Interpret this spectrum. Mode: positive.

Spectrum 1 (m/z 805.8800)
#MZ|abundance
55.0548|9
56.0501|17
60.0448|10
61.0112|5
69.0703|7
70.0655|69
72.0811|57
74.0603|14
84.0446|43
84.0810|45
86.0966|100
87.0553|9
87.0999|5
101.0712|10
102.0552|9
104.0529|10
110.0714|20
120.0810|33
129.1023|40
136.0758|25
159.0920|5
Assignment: Low-mass fragments fit 159.0920 C10H11N2+, 136.0758 C8H10NO+, 129.1023 C6H13N2O+, 120.0810 C8H10N+, 110.0714 C5H8N3+, 102.0552 C4H8NO2+, 101.0712 C4H9N2O+, 87.0553 C3H7N2O+, 86.0966 C5H12N+, 84.0810 C5H10N+, 84.0446 C4H6NO+, 74.0603 C3H8NO+, 72.0811 C4H10N+, 70.0655 C4H8N+, 69.0703 C5H9+, 60.0448 C2H6NO+, 56.0501 C3H6N+, 55.0548 C4H7+. Retention 5.0 min.

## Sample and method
Sample origin: Mus musculus
MS platform: Q Exactive
Sample: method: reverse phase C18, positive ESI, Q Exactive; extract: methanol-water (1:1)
Data set: ABX 3D Mouse Plates 1-16
